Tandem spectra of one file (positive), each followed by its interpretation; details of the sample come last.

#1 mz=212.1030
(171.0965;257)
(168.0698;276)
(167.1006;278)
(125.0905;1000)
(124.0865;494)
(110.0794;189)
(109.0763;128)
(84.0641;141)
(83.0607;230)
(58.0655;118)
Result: Small ions: 109.0763 C6H9N2+, 83.0607 C4H7N2+, 58.0655 C3H8N+. Formula: undetermined. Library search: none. Observed at 7.9 min.

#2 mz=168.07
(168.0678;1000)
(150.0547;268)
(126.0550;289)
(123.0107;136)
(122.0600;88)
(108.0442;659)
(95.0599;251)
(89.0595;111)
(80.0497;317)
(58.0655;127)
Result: Small ions: 89.0595 C4H9O2+, 58.0655 C3H8N+. Formula: undetermined. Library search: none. Observed at 7.9 min.

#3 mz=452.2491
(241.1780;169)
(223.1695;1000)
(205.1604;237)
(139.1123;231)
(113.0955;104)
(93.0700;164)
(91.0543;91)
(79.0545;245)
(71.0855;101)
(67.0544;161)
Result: Small ions: 93.0700 C7H9+, 91.0543 C7H7+, 79.0545 C6H7+, 71.0855 C5H11+, 67.0544 C5H7+. Formula: undetermined. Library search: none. Observed at 7.9 min.

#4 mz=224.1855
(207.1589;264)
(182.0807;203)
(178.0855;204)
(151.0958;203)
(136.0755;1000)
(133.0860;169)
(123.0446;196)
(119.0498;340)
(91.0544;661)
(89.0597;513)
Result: Formula: undetermined. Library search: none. Observed at 7.9 min.

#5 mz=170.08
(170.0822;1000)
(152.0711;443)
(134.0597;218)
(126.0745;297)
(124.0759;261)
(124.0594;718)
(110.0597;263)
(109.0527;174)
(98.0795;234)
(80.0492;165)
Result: Small ions: 152.0711 C8H10NO2+, 124.0759 C7H10NO+, 110.0597 C6H8NO+, 80.0492 C5H6N+. Formula: undetermined. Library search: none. Observed at 7.9 min.

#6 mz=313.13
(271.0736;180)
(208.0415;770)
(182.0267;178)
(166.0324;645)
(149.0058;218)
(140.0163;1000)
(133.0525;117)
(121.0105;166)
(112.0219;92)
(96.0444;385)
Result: Small ions: 96.0444 C5H6NO+. Formula: undetermined. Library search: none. Observed at 7.9 min.

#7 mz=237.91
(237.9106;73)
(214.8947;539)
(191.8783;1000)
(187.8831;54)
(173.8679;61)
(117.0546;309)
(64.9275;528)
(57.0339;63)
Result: Reads as inorganic or metal-containing ion. Estimated probability 0.80. Observed at 7.9 min.

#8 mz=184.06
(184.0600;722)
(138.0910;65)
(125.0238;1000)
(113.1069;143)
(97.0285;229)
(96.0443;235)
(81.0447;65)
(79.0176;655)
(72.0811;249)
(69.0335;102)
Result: Small ions: 97.0285 C5H5O2+, 96.0443 C5H6NO+, 81.0447 C4H5N2+, 79.0176 C5H3O+, 72.0811 C4H10N+, 69.0335 C4H5O+. Formula: undetermined. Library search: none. Observed at 7.9 min.

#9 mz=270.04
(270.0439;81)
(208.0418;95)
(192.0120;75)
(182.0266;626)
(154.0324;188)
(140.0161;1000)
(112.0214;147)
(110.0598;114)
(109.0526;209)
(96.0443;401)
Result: Formula: undetermined. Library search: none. Observed at 7.9 min.

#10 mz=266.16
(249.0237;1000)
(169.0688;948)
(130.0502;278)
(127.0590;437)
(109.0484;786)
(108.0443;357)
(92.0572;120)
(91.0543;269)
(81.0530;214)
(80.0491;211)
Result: Formula: undetermined. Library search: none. Observed at 7.9 min.

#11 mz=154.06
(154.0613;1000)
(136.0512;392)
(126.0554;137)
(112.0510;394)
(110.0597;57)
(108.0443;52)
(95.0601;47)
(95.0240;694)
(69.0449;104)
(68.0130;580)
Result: Small ions: 126.0554 C6H8NO2+, 112.0510 C4H6N3O+, 110.0597 C6H8NO+, 108.0443 C6H6NO+, 95.0601 C5H7N2+, 95.0240 C4H3N2O+, 69.0449 C3H5N2+, 68.0130 C3H2NO+. Formula: undetermined. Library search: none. Observed at 7.9 min.

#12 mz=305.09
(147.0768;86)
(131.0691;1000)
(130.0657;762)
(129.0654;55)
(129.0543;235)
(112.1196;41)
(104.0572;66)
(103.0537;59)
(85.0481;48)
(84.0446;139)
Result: Small ions: 147.0768 C5H11N2O3+, 129.0654 C5H9N2O2+, 129.0543 C6H9O3+, 84.0446 C4H6NO+. Formula: undetermined. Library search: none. Observed at 7.9 min.

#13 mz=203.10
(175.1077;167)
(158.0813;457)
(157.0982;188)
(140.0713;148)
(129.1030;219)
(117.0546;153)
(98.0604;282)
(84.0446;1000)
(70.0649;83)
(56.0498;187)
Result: Formula: undetermined. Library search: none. Observed at 7.9 min.

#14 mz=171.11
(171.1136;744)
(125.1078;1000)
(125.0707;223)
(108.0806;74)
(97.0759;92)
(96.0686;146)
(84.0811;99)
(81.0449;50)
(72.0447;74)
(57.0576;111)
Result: Small ions: 125.0707 C6H9N2O+, 97.0759 C5H9N2+. Formula: undetermined. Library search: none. Observed at 7.9 min.

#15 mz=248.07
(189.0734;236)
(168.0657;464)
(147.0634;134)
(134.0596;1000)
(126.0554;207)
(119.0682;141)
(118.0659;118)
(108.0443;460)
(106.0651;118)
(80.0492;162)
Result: Small ions: 168.0657 C8H10NO3+, 126.0554 C6H8NO2+, 108.0443 C6H6NO+, 106.0651 C7H8N+, 80.0492 C5H6N+. Formula: undetermined. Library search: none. Observed at 7.9 min.

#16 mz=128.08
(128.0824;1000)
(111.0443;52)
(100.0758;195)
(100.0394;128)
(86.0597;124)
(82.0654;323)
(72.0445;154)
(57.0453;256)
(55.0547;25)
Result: Small ions: 100.0758 C5H10NO+, 86.0597 C4H8NO+, 72.0445 C3H6NO+. Formula: undetermined. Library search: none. Observed at 7.9 min.

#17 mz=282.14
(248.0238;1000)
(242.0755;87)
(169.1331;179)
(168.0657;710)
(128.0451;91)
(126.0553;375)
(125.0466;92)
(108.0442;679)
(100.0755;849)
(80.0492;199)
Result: Small ions: 80.0492 C5H6N+. Formula: undetermined. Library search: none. Observed at 7.9 min.

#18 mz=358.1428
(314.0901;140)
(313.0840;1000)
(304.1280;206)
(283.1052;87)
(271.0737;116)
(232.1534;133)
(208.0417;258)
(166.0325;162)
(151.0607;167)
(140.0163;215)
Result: Formula: undetermined. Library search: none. Observed at 7.9 min.

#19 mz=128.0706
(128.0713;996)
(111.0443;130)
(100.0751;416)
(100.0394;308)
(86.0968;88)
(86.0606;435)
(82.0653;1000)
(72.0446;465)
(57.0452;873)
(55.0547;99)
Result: Small ions: 111.0443 C6H7O2+, 100.0394 C4H6NO2+, 82.0653 C5H8N+, 72.0446 C3H6NO+, 57.0452 C2H5N2+, 55.0547 C4H7+. Formula: undetermined. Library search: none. Observed at 7.9 min.

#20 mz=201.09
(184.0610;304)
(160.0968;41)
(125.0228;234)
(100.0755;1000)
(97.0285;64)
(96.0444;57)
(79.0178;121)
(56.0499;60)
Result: Small ions: 97.0285 C5H5O2+, 79.0178 C5H3O+, 56.0499 C3H6N+. Formula: undetermined. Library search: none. Observed at 8.0 min.

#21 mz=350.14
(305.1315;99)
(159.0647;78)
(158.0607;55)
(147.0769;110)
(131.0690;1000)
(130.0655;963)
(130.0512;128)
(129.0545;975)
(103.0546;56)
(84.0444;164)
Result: Small ions: 147.0769 C5H11N2O3+, 130.0655 C9H8N+, 129.0545 C6H9O3+, 103.0546 C8H7+, 84.0444 C4H6NO+. Formula: undetermined. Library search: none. Observed at 8.0 min.

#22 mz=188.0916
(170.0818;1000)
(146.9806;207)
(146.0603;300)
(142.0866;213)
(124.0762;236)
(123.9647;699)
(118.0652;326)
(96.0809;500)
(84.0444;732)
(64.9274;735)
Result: Small ions: 142.0866 C7H12NO2+, 124.0762 C7H10NO+, 96.0809 C6H10N+, 84.0444 C4H6NO+. Formula: undetermined. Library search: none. Observed at 8.0 min.

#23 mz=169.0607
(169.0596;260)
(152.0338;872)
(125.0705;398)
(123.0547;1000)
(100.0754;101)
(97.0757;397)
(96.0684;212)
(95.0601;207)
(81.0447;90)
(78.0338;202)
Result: Small ions: 125.0705 C6H9N2O+, 97.0757 C5H9N2+, 95.0601 C5H7N2+, 81.0447 C4H5N2+, 78.0338 C5H4N+. Formula: undetermined. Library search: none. Observed at 8.0 min.

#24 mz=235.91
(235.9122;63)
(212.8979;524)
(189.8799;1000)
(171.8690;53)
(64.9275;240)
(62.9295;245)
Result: Reads as inorganic or metal-containing ion. Estimated probability 0.80. Observed at 8.0 min.

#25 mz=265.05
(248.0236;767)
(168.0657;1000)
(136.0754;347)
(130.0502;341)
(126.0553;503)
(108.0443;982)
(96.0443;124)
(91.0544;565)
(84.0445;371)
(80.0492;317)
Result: Small ions: 168.0657 C8H10NO3+, 136.0754 C8H10NO+, 130.0502 C5H8NO3+, 126.0553 C6H8NO2+, 108.0443 C6H6NO+, 96.0443 C5H6NO+, 84.0445 C4H6NO+, 80.0492 C5H6N+. Formula: undetermined. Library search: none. Observed at 8.0 min.

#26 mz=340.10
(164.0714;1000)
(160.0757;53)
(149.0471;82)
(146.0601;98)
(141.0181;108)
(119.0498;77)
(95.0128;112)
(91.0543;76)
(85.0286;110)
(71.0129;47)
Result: Small ions: 141.0181 C6H5O4+, 95.0128 C5H3O2+, 91.0543 C7H7+, 85.0286 C4H5O2+. Formula: undetermined. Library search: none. Observed at 8.0 min.

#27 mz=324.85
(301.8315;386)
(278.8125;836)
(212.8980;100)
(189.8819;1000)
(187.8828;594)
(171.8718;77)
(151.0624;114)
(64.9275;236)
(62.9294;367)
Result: Reads as inorganic or metal-containing ion. Estimated probability 0.80. Observed at 8.0 min.

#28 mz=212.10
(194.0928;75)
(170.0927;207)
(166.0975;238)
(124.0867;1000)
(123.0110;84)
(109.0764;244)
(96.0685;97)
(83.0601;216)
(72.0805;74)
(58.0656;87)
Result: Small ions: 170.0927 C7H12N3O2+, 83.0601 C4H7N2+, 72.0805 C4H10N+, 58.0656 C3H8N+. Formula: undetermined. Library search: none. Observed at 8.0 min.

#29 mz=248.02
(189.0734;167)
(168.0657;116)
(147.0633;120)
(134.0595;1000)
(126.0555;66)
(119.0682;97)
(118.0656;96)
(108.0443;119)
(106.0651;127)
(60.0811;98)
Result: Small ions: 108.0443 C6H6NO+. Formula: undetermined. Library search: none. Observed at 8.0 min.

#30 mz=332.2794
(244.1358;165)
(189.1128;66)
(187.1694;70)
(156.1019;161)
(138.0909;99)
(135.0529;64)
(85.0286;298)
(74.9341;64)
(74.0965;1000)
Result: Small ions: 85.0286 C4H5O2+, 74.0965 C4H12N+. Formula: undetermined. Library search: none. Observed at 8.0 min.

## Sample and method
Sample origin: Homo sapiens
Mass spectrometer: Q Exactive
Extract: chloroform/methanol/water (1:3:1)
Method: pHILIC, Q Exactive, positive mode MS/MS
Smoking: NonSmoker
Clinical group: resistant hypertension patients
Material: urine
Dataset: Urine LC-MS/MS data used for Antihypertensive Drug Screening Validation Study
